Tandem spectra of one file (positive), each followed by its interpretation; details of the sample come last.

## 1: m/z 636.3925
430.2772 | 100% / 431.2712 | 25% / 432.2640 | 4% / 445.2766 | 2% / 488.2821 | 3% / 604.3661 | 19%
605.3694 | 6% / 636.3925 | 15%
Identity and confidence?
Mass differences fit CH4O to 604.3661. Retention time: 15.1 min.

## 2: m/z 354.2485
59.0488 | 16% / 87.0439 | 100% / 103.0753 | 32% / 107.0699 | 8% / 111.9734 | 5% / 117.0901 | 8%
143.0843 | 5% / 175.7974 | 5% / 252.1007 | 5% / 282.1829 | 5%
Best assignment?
Best ion formula, uncertain: C16H36NO7+. (p = 0.68). Retention time: 10.7 min.
Assigned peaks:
  59.0488 C3H7O+
  87.0439 C4H7O2+
  103.0753 C5H11O2+
  107.0699 C4H11O3+
  117.0901 C6H13O2+

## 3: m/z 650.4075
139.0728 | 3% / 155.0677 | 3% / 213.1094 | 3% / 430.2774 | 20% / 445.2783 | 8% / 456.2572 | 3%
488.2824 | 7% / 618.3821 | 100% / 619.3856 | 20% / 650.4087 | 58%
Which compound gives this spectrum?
Best ion formula, uncertain: C30H61NNaO12+. (p = 0.61). Retention time: 16.8 min.
Assigned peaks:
  430.2774 C20H41NNaO7+
  488.2824 C22H43NNaO9+
  618.3821 C29H57NNaO11+ loss of CH4O
  650.4087 C30H61NNaO12+ (precursor)

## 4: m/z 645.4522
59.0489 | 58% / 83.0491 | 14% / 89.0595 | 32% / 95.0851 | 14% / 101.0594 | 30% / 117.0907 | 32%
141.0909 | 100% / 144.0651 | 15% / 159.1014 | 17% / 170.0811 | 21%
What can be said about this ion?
By mass alone: 170.0811 C8H12NO3+, 159.1014 C8H15O3+, 144.0651 C6H10NO3+, 141.0909 C8H13O2+, 117.0907 C6H13O2+, 101.0594 C5H9O2+, 95.0851 C7H11+, 89.0595 C4H9O2+, 83.0491 C5H7O+, 59.0489 C3H7O+. Often a marker: 89.0595 (polyethylene glycol unit); isomers are possible. Ranked ion formulas (unconfirmed): C30H65N2O12+ (score 0.12, explains 92%). Retention time: 16.8 min.

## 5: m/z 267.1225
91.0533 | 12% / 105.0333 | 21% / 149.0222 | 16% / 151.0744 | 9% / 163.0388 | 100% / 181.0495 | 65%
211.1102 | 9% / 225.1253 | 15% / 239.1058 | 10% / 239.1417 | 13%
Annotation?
Ranked ion formulas (unconfirmed): C14H19O5+ (score 0.08, explains 32%). Retention time: 13.2 min.

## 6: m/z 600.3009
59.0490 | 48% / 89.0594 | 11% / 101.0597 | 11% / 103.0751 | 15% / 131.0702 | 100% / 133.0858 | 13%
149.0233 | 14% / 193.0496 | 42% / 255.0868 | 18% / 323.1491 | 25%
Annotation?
C29H46NO12+; most likely C29H42O12 as [M+NH4]+. No structure assigned. (p = 0.78). Retention time: 14.4 min.
Assigned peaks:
  59.0490 C3H7O+
  89.0594 C4H9O2+
  101.0597 C5H9O2+
  103.0751 C5H11O2+
  131.0702 C6H11O3+
  133.0858 C6H13O3+
  149.0233 C8H5O3+
  193.0496 C10H9O4+
  255.0868 C12H15O6+
  323.1491 C17H23O6+

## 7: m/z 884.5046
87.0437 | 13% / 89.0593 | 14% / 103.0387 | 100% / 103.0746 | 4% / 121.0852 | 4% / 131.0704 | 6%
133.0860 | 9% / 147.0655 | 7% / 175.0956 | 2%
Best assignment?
By mass alone: 133.0860 C6H13O3+, 131.0704 C6H11O3+, 103.0387 C4H7O3+, 89.0593 C4H9O2+, 87.0437 C4H7O2+. Retention time: 8.9 min.

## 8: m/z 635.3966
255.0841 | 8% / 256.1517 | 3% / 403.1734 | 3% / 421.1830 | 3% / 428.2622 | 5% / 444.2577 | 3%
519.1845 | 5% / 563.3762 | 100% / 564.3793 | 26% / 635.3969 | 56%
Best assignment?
C30H60NaO12+; most likely C30H60O12 as [M+Na]+. No structure assigned. This scan alone may not settle the call. (p = 0.89). Retention time: 15.5 min.
Assigned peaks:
  563.3762 C27H56NaO10+ loss of C3H4O2
  635.3969 C30H60NaO12+ (precursor)

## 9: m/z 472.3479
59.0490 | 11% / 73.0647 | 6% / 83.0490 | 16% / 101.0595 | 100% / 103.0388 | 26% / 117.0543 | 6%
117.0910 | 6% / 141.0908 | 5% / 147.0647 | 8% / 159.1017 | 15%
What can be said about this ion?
Best ion formula, uncertain: C22H50NO9+. (p = 0.53). Retention time: 9.9 min.
Assigned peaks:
  59.0490 C3H7O+
  73.0647 C4H9O+
  83.0490 C5H7O+
  101.0595 C5H9O2+
  103.0388 C4H7O3+
  117.0543 C5H9O3+
  117.0910 C6H13O2+
  141.0908 C8H13O2+
  147.0647 C6H11O4+
  159.1017 C8H15O3+

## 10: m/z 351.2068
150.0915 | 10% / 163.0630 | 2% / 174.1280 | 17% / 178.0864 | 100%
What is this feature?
Tentatively c1ccc2c(c1)CC2CCN1CCN(c2cccc3c2OCCO3)CC1 or a related isomer (C22H26N2O2, [M+H]+). (p = 0.58). Retention time: 15.8 min.
Possible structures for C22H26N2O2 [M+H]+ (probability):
  c1ccc2c(c1)CC2CCN1CCN(c2cccc3c2OCCO3)CC1 0.46
  COc1ccc(C(=O)CN2CC=C(c3ccc(N(C)C)cc3)CC2)cc1 0.08
  c1ccc2c(c1)CC(CN1CCN(c3cccc4c3OCCO4)CC1)C2 0.07
  c1ccc2c(c1)CC(CN1CCN(c3ccc4c(c3)OCCO4)CC1)C2 0.03
  something else 0.36
Assigned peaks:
  150.0915 C9H12NO+
  174.1280 C12H16N+
  178.0864 C10H12NO2+

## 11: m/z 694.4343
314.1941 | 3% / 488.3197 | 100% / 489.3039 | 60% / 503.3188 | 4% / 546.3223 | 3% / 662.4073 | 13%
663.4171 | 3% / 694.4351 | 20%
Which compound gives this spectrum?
Mass differences fit CH4O to 662.4073. Ranked ion formulas (unconfirmed): C32H65NNaO13+ (score 0.36, explains 93%). Retention time: 16.1 min.

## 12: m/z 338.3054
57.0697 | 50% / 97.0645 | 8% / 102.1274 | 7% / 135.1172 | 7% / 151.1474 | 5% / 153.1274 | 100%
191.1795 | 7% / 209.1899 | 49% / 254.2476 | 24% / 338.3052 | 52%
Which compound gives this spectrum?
C21H40NO2+; most likely C21H39NO2 as [M+H]+. No structure assigned. (p = 0.74). Retention time: 19.4 min.
Assigned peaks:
  57.0697 C4H9+
  97.0645 C6H9O+
  102.1274 C6H16N+
  135.1172 C10H15+
  151.1474 C11H19+
  153.1274 C10H17O+
  191.1795 C14H23+
  209.1899 C14H25O+
  254.2476 C16H32NO+ loss of C5H8O
  338.3052 C21H40NO2+ (precursor)

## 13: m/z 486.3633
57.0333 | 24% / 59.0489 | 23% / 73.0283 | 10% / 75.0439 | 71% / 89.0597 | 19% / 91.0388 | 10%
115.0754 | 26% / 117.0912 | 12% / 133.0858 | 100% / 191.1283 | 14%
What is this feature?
Best ion formula, uncertain: C23H52NO9+. This spectrum alone may not be enough to confirm it. (p = 0.72). Retention time: 9.7 min.
Assigned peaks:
  57.0333 C3H5O+
  59.0489 C3H7O+
  73.0283 C3H5O2+
  75.0439 C3H7O2+
  89.0597 C4H9O2+
  91.0388 C3H7O3+
  115.0754 C6H11O2+
  117.0912 C6H13O2+
  133.0858 C6H13O3+
  191.1283 C9H19O4+

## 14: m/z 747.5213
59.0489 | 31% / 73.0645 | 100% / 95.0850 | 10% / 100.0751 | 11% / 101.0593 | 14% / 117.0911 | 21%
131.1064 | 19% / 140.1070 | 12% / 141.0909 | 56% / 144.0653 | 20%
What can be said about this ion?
By mass alone: 144.0653 C6H10NO3+, 141.0909 C8H13O2+, 140.1070 C8H14NO+, 131.1064 C7H15O2+, 117.0911 C6H13O2+, 101.0593 C5H9O2+, 100.0751 C5H10NO+, 95.0850 C7H11+, 73.0645 C4H9O+, 59.0489 C3H7O+. Retention time: 17.2 min.

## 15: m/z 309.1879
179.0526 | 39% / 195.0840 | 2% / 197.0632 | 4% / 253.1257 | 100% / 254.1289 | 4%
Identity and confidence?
Best ion formula, uncertain: C18H29O2S+. (p = 0.68). Retention time: 19.1 min.
Assigned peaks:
  179.0526 C10H11OS+
  253.1257 C14H21O2S+ loss of C4H8

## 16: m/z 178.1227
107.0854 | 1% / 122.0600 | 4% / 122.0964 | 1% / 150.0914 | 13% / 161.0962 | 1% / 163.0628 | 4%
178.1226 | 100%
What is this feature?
C11H16NO+; most likely C11H15NO as [M+H]+. No structure assigned. (p = 0.84). Retention time: 9.4 min.
Assigned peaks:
  107.0854 C8H11+ loss of C3H5NO
  122.0600 C7H8NO+ loss of C4H8
  122.0964 C8H12N+ loss of C3H4O
  150.0914 C9H12NO+ loss of C2H4
  161.0962 C11H13O+ loss of NH3
  178.1226 C11H16NO+ (precursor)

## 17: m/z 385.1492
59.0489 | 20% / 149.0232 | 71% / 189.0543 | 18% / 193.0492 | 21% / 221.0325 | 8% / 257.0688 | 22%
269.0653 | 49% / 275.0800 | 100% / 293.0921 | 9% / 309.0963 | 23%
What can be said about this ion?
C18H25O9+; most likely C18H24O9 as [M+H]+. No structure assigned. Likely class: Benzene and substituted derivatives. (p = 0.86). Retention time: 10.5 min.
Assigned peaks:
  59.0489 C3H7O+
  149.0232 C8H5O3+
  189.0543 C11H9O3+
  193.0492 C10H9O4+
  269.0653 C12H13O7+
  309.0963 C15H17O7+ loss of C3H8O2

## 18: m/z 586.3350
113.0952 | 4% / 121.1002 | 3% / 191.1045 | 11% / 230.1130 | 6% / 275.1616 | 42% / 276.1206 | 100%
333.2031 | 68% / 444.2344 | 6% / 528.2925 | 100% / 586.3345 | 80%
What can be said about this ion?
Best ion formula, uncertain: C31H49NNaO8+. (p = 0.68). Retention time: 17.9 min.
Assigned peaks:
  113.0952 C7H13O+
  191.1045 C10H16NaO2+
  275.1616 C15H24NaO3+
  276.1206 C13H19NNaO4+
  333.2031 C18H30NaO4+
  444.2344 C23H35NNaO6+
  528.2925 C28H43NNaO7+ loss of C3H6O
  586.3345 C31H49NNaO8+ (precursor)

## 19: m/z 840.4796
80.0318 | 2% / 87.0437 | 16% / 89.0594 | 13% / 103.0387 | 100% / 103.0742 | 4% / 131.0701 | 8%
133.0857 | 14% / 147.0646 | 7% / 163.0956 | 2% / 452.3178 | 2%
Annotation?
By mass alone: 133.0857 C6H13O3+, 131.0701 C6H11O3+, 103.0387 C4H7O3+, 89.0594 C4H9O2+, 87.0437 C4H7O2+. Retention time: 8.6 min.

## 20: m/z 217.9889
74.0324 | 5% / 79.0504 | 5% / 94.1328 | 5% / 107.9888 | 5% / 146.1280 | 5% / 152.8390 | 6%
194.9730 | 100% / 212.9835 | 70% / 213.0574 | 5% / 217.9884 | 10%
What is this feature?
Reads as inorganic or metal-containing ion. This scan alone may not settle the call. (p = 0.78). Retention time: 0.7 min.

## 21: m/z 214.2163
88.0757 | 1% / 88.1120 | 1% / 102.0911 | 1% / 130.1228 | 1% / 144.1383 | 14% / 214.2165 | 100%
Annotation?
Tentatively N-(3-methylbutyl)octanamide, CCCCCCCC(=O)NCCC(C)C or a related isomer (C13H27NO, [M+H]+). (p = 0.65). Retention time: 17.6 min.
Possible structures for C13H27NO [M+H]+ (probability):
  N-pentyloctanamide, CCCCCCCC(=O)NCCCCC 0.30
  6-methyl-N-pentylheptanamide, CCCCCNC(=O)CCCCC(C)C 0.07
  N-(3-methylbutyl)octanamide, CCCCCCCC(=O)NCCC(C)C 0.06
  something else 0.57
Assigned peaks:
  88.0757 C4H10NO+
  88.1120 C5H14N+
  130.1228 C7H16NO+ loss of C6H12
  144.1383 C8H18NO+ loss of C5H10
  214.2165 C13H28NO+ (precursor)

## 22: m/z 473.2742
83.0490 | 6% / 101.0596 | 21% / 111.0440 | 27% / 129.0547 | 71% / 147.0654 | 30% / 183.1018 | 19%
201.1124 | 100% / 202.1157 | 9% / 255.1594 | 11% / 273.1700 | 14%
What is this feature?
Ranked ion formulas (unconfirmed): C24H41O9+ (score 0.89, explains 89%). If C24H41O9+: assigned ions: 273.1700 C14H25O5+, 255.1594 C14H23O4+, 201.1124 C10H17O4+, 183.1018 C10H15O3+, 147.0654 C6H11O4+, 129.0547 C6H9O3+, 111.0440 C6H7O2+, 101.0596 C5H9O2+, 83.0490 C5H7O+. Retention time: 14.5 min.

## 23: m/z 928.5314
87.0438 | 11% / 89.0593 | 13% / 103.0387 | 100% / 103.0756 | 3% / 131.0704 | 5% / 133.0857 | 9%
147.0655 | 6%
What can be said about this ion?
By mass alone: 147.0655 C6H11O4+, 133.0857 C6H13O3+, 103.0387 C4H7O3+, 89.0593 C4H9O2+, 87.0438 C4H7O2+. Retention time: 9.1 min.

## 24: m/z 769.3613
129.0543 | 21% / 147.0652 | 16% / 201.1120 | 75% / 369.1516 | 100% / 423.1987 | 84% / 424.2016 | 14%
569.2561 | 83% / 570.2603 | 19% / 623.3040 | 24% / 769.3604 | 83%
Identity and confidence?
C36H58NaO16+; most likely C36H58O16 as [M+Na]+. No structure assigned. Another ion of the same compound would help confirm this. (p = 0.74). Retention time: 17.8 min.
Assigned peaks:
  129.0543 C6H9O3+
  147.0652 C6H11O4+
  201.1120 C10H17O4+
  369.1516 C16H26NaO8+
  423.1987 C20H32NaO8+
  569.2561 C26H42NaO12+
  623.3040 C30H48NaO12+
  769.3604 C36H58NaO16+ (precursor)

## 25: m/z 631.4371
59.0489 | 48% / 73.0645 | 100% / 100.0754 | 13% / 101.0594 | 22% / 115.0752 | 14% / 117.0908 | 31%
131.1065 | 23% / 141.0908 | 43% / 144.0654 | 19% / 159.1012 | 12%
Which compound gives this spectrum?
By mass alone: 159.1012 C8H15O3+, 144.0654 C6H10NO3+, 141.0908 C8H13O2+, 131.1065 C7H15O2+, 117.0908 C6H13O2+, 115.0752 C6H11O2+, 101.0594 C5H9O2+, 100.0754 C5H10NO+, 73.0645 C4H9O+, 59.0489 C3H7O+. Ranked ion formulas (unconfirmed): C29H63N2O12+ (score 0.15, explains 96%). Retention time: 14.9 min.

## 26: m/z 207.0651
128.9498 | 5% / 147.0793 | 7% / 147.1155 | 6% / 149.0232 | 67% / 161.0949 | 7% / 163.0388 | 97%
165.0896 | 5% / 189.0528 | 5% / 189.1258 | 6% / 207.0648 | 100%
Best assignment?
Best ion formula, uncertain: C11H11O4+. This spectrum alone may not be enough to confirm it. (p = 0.82). Retention time: 1.0 min.
Assigned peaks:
  149.0232 C8H5O3+ loss of C3H6O
  163.0388 C9H7O3+ loss of C2H4O
  207.0648 C11H11O4+ (precursor)

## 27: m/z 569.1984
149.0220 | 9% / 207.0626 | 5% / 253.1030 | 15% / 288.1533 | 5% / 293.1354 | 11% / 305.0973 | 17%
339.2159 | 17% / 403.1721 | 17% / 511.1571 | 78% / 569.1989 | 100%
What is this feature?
C28H34NaO11+; most likely C28H34O11 as [M+Na]+. No structure assigned. This scan alone may not settle the call. (p = 0.90). Retention time: 16.0 min.
Assigned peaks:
  207.0626 C9H12NaO4+
  293.1354 C14H22NaO5+
  403.1721 C20H28NaO7+
  511.1571 C25H28NaO10+ loss of C3H6O
  569.1989 C28H34NaO11+ (precursor)

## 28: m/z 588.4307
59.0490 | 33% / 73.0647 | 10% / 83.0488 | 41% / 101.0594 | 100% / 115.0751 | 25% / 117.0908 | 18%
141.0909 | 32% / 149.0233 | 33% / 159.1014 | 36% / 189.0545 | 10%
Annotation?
Best ion formula, uncertain: C28H62NO11+. (p = 0.51). Retention time: 16.1 min.
Assigned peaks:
  59.0490 C3H7O+
  73.0647 C4H9O+
  83.0488 C5H7O+
  101.0594 C5H9O2+
  115.0751 C6H11O2+
  117.0908 C6H13O2+
  141.0909 C8H13O2+
  149.0233 C8H5O3+
  159.1014 C8H15O3+
  189.0545 C11H9O3+

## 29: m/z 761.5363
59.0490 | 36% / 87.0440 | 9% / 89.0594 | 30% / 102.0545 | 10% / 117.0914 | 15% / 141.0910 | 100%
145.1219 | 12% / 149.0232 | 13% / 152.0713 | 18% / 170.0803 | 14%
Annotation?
By mass alone: 145.1219 C8H17O2+, 141.0910 C8H13O2+, 117.0914 C6H13O2+, 102.0545 C4H8NO2+, 89.0594 C4H9O2+, 87.0440 C4H7O2+, 59.0490 C3H7O+. Often a marker: 89.0594 (polyethylene glycol unit); isomers are possible. Retention time: 18.4 min.

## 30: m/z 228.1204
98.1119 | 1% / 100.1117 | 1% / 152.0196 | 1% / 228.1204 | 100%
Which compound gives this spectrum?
C9H19NNaO4+; most likely C9H19NO4 as [M+Na]+. No structure assigned. Another ion of the same compound would help confirm this. (p = 0.78). Retention time: 7.8 min.
Assigned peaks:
  100.1117 C6H14N+
  228.1204 C9H19NNaO4+ (precursor)

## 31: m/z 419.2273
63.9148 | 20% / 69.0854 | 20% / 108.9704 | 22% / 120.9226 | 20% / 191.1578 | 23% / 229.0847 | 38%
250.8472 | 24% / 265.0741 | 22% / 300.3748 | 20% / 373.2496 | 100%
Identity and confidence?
The ion is C20H35O9+. Another ion of the same compound would help confirm this. Retention time: 12.6 min.

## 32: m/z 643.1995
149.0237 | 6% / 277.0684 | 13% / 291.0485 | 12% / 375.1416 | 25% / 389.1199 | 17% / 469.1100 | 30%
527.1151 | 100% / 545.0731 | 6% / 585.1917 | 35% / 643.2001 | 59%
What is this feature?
C30H36NaO14+; most likely C30H36O14 as [M+Na]+. No structure assigned. (p = 0.90). Retention time: 14.3 min.
Assigned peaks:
  149.0237 C8H5O3+
  277.0684 C12H14NaO6+
  375.1416 C18H24NaO7+
  389.1199 C18H22NaO8+
  469.1100 C22H22NaO10+
  527.1151 C24H24NaO12+
  643.2001 C30H36NaO14+ (precursor)

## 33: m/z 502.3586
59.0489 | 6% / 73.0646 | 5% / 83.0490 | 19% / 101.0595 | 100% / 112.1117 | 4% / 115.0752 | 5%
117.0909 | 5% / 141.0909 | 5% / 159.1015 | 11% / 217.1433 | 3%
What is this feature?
Best ion formula, uncertain: C23H52NO10+. (p = 0.72). Retention time: 11.4 min.
Assigned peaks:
  59.0489 C3H7O+
  73.0646 C4H9O+
  83.0490 C5H7O+
  101.0595 C5H9O2+
  115.0752 C6H11O2+
  117.0909 C6H13O2+
  141.0909 C8H13O2+
  159.1015 C8H15O3+

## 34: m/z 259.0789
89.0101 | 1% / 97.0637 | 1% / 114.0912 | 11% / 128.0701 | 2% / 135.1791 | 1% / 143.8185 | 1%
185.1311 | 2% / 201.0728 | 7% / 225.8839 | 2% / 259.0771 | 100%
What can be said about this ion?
By mass alone: 128.0701 C6H10NO2+. Retention time: 3.6 min.

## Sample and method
Source given for the study: environmental samples
MS platform: Q Exactive
Preparation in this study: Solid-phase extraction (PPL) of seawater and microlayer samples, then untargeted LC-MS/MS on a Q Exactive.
Extract: solid-phase extraction (PPL)
Setting: seaspray mesocosm
Material: filter
Dataset: Environmental MEtabolomics from SEASCAPE Ocean Seaspray Mesocosm Experiment 2019
Tags: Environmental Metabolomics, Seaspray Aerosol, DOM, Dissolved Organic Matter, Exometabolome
